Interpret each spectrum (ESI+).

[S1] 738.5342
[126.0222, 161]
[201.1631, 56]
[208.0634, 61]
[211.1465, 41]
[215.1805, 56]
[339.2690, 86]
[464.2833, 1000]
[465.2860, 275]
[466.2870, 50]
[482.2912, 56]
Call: Fragment formulas: 464.2833 C26H42NO4S+, 339.2690 C24H35O+, 126.0222 C2H8NO3S+. Tentatively CCCCCCCCCCCCCCCC(=O)OC1CCC2(C)C(CCC3C2CC(O)C2(C)C(C(C)CCC(=O)NCCS(=O)(=O)O)CCC32)C1 or a related isomer (C42H75NO7S, [M+H]+). Confidence 0.68. Retention time: 5.9 min.
Candidates for C42H75NO7S [M+H]+, with the chance of each: CCCCCCCCCCCCCCCC(=O)OC1CCC2(C)C(CCC3C2CC(O)C2(C)C(C(C)CCC(=O)NCCS(=O)(=O)O)CCC32)C1 0.68; other 0.32

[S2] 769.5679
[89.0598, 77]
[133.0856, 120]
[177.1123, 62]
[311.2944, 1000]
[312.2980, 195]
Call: Fragment formulas: 311.2944 C20H39O2+, 177.1123 C8H17O4+, 133.0856 C6H13O3+, 89.0598 C4H9O2+. Tentatively CCCCCCCCCCCCCCCCCC(=O)OCCOCCOCCOCCOCCOCCOCCOCCOCCOCCOCCO or a related isomer (C40H80O13, [M+H]+). Confidence 0.67. Retention time: 6.1 min.
Candidates for C40H80O13 [M+H]+, with the chance of each: CCCCCCCCCCCCCCCCCC(=O)OCCOCCOCCOCCOCCOCCOCCOCCOCCOCCOCCO 0.67; other 0.33

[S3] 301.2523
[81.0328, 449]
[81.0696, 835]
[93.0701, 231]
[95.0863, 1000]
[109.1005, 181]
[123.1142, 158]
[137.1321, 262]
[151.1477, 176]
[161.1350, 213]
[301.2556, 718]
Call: Fragments with one fitting formula: 151.1477 C11H19+, 137.1321 C10H17+, 109.1005 C8H13+, 93.0701 C7H9+, 81.0696 C6H9+. Retention time: 6.3 min.

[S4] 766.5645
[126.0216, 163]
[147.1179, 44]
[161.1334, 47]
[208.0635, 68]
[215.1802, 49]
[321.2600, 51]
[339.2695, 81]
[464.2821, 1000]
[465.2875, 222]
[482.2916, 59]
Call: Assigned ions: 464.2821 C26H42NO4S+, 208.0635 C7H14NO4S+, 126.0216 C2H8NO3S+. Ion C44H80NO7S+, likely [M+H]+ of C44H79NO7S; structure open. Likely class: Steroids and steroid derivatives. Confidence 0.82. Retention time: 6.4 min.
Candidates for C44H79NO7S [M+H]+, with the chance of each: CCCCCCCCCCCCCCCCCC(=O)OC1CCC2(C)C(CCC3C2CC(O)C2(C)C(C(C)CCC(=O)NCCS(=O)(=O)O)CCC32)C1 0.30; CCCCCCCCCCCCCCCCCC(=O)OC1CCC2(C)C(C1)CC(O)C1C2CCC2(C)C(C(C)CCC(=O)NCCS(=O)(=O)O)CCC12 (in silico) 0.05; other 0.65

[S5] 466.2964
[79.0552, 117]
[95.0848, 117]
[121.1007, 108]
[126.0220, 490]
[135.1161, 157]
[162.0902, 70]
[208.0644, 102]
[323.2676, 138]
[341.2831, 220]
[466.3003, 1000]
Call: Peaks explained: 341.2831 C24H37O+, 135.1161 C10H15+, 126.0220 C2H8NO3S+. Ion formula probably C26H44NO4S+. Confidence 0.69. Retention time: 6.6 min.

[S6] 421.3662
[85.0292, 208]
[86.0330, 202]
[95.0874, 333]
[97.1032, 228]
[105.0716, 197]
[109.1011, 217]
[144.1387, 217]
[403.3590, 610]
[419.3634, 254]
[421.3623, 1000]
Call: Fragments with one fitting formula: 144.1387 C8H18NO+, 109.1011 C8H13+. Retention time: 6.7 min.

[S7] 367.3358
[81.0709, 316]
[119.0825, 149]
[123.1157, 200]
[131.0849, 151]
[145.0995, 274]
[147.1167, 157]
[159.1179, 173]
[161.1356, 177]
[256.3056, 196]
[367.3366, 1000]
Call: Fragments: 147.1167 C11H15+, 131.0849 C10H11+, 123.1157 C9H15+. Ion formula probably C27H43+. Retention time: 6.7 min.

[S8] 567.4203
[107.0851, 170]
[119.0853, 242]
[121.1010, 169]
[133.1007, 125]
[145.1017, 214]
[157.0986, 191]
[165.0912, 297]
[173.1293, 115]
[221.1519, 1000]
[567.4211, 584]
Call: Fragments with one fitting formula: 165.0912 C10H13O2+, 145.1017 C11H13+, 133.1007 C10H13+, 121.1010 C9H13+, 119.0853 C9H11+, 107.0851 C8H11+. Retention time: 7.0 min.

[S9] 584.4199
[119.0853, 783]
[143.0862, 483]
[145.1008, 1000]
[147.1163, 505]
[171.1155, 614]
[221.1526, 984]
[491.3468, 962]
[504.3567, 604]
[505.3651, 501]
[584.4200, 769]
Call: Fragments with one fitting formula: 147.1163 C11H15+, 145.1008 C11H13+, 119.0853 C9H11+. Retention time: 7.0 min.

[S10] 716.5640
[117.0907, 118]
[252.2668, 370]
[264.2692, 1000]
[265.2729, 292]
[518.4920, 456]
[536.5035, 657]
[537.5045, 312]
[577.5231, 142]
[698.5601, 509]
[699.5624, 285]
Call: Fragments: 536.5035 C34H66NO3+, 518.4920 C34H64NO2+, 264.2692 C18H34N+, 117.0907 C6H13O2+. Likely the lipid HexCer 34:1;O3 (C40H77NO9, [M+H]+). Confidence 0.71. Retention time: 7.1 min.

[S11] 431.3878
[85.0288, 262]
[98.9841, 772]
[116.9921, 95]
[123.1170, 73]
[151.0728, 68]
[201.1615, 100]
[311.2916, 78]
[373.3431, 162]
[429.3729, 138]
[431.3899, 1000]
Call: Assigned ions: 123.1170 C9H15+, 85.0288 C4H5O2+. Ion formula probably C29H51O2+. Retention time: 7.3 min.

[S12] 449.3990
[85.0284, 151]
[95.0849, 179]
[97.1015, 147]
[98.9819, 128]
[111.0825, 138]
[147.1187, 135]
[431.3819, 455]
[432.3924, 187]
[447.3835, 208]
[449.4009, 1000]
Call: Assigned ions: 97.1015 C7H13+, 95.0849 C7H11+, 85.0284 C4H5O2+. Ion formula probably C29H53O3+. Retention time: 7.4 min.

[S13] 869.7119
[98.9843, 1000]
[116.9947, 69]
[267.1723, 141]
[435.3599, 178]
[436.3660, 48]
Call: Tentatively Tris(2-ethylhexyl)phosphate, CCCCC(CC)COP(=O)(OCC(CC)CCCC)OCC(CC)CCCC (C24H51O4P, [2M+H]+). Likely class: Organic phosphoric acids and derivatives. This ion alone may not settle the call. Confidence 0.57. Retention time: 7.5 min.

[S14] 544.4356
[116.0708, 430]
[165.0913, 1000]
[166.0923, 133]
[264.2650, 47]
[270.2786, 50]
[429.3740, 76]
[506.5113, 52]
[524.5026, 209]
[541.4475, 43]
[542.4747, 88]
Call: Tentative formulas, best first: C34H58NO4+ 0.62. Under C34H58NO4+: fragments: 270.2786 C17H36NO+, 165.0913 C10H13O2+, 116.0708 C5H10NO2+. Retention time: 7.7 min.

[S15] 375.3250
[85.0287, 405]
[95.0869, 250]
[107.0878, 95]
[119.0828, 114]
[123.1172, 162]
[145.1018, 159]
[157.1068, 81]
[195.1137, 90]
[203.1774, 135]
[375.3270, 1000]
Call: Fragment formulas: 123.1172 C9H15+, 85.0287 C4H5O2+. Ion formula probably C25H43O2+. Retention time: 7.7 min.

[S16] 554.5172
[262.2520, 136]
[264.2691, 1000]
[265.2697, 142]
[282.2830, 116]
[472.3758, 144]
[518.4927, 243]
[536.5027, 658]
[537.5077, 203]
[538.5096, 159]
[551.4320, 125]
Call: No confident match or formula. Retention time: 7.9 min.

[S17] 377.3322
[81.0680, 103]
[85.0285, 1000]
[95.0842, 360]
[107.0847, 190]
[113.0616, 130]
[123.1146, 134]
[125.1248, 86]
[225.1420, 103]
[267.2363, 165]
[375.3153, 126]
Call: Fragments with one fitting formula: 107.0847 C8H11+, 85.0285 C4H5O2+. Retention time: 8.2 min.

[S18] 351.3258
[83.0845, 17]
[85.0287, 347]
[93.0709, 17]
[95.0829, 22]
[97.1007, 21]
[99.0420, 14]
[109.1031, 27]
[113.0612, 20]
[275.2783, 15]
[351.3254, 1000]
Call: Tentative formulas, best first: C23H43O2+ 0.71. Under C23H43O2+: assigned ions: 97.1007 C7H13+, 85.0287 C4H5O2+, 83.0845 C6H11+. Retention time: 8.2 min.

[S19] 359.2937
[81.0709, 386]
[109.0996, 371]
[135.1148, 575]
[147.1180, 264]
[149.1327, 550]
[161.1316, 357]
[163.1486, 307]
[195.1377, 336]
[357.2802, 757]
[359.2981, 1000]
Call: Fragments with one fitting formula: 161.1316 C12H17+, 149.1327 C11H17+. Retention time: 8.7 min.

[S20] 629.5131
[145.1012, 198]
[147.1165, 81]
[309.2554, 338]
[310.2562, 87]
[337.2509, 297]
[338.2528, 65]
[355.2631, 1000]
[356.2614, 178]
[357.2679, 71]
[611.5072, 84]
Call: Fragments with one fitting formula: 147.1165 C11H15+, 145.1012 C11H13+. Retention time: 8.9 min.

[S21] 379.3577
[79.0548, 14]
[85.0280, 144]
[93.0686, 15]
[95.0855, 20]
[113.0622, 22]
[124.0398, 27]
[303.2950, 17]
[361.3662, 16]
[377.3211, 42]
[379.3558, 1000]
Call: Fragments with one fitting formula: 124.0398 C6H6NO2+, 95.0855 C7H11+, 85.0280 C4H5O2+. Retention time: 8.9 min.

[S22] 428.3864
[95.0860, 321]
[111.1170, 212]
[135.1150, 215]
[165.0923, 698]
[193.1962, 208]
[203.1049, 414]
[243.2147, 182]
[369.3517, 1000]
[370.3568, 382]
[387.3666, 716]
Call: Fragments with one fitting formula: 111.1170 C8H15+, 95.0860 C7H11+. Retention time: 8.9 min.

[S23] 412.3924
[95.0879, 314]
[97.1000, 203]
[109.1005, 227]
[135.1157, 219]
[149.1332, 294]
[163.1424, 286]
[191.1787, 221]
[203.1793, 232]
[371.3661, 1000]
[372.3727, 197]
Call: Fragments: 371.3661 C27H47+, 203.1793 C15H23+, 149.1332 C11H17+. Ion formula probably C29H50N+. Confidence 0.83. Retention time: 9.0 min.

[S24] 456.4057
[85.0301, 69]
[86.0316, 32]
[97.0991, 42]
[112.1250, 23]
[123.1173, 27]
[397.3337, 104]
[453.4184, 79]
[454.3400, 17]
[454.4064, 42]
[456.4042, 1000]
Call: Ion formula probably C27H54NO4+. This scan alone may not settle the call. Retention time: 9.0 min.

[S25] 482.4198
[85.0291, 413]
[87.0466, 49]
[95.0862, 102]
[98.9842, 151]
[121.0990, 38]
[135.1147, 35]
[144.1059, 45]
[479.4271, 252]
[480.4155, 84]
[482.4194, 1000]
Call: Not annotated. Retention time: 9.1 min.

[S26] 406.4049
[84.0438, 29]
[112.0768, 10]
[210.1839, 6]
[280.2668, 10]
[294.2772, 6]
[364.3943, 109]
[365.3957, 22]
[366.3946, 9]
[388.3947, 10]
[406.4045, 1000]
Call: Losses from the precursor: C2H2O to 364.3943. Tentative formulas, best first: C27H52NO+ 0.91. The first would be C27H51NO as [M+H]+. Under C27H52NO+: fragment formulas: 388.3947 C27H50N+, 364.3943 C25H50N+, 84.0438 C4H6NO+. Retention time: 9.2 min.

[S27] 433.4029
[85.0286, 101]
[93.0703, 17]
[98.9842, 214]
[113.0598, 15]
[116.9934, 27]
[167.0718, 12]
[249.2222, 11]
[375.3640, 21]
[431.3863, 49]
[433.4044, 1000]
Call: Ion formula C29H53O2+; adduct and structure open. This scan alone may not settle the call. Retention time: 9.4 min.

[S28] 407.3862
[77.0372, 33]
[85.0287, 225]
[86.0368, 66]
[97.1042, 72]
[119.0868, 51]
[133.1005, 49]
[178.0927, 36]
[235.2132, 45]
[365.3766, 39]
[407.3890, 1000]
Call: Losses from the precursor: C2H2O to 365.3766. Fragments with one fitting formula: 133.1005 C10H13+, 85.0287 C4H5O2+. Retention time: 9.5 min.

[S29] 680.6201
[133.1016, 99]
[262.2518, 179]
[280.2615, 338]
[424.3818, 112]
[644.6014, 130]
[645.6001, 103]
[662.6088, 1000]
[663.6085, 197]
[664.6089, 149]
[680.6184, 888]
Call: Losses from the precursor: H2O to 662.6088. Fragments with one fitting formula: 133.1016 C10H13+. Retention time: 9.6 min.

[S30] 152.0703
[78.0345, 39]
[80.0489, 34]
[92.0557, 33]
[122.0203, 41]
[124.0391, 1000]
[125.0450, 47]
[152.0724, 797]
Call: Losses from the precursor: C2H4 to 124.0391. Fragments with one fitting formula: 124.0391 C6H6NO2+. Tentative formulas, best first: C8H10NO2+ 0.68. Retention time: 11.6 min.

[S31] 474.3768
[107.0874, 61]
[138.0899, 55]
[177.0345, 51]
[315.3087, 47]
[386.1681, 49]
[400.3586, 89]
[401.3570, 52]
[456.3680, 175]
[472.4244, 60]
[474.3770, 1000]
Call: Unassigned. Retention time: 11.7 min.

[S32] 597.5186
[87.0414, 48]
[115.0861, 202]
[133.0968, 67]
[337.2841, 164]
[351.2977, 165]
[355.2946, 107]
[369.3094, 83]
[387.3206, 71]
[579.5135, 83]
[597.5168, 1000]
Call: Fragment formulas: 337.2841 C20H37N2O2+, 115.0861 C5H11N2O+. Likely NAOrn 14:0/16:0, CCCCCCCCCCCCCC(=O)OC(CCCCCCCC)CCCCCCC(=O)NC(CCCN)C(=O)O or a close isomer (C35H68N2O5, [M+H]+). Retention time: 11.8 min.

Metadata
Organism: Homo sapiens
Instrument: maXis
Study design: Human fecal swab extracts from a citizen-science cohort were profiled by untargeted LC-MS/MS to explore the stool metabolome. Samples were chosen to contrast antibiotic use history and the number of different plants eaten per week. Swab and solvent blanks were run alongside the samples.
This injection: material: feces (swab extract); extract: 90% ethanol
Project: AMG 500 09202016
Repository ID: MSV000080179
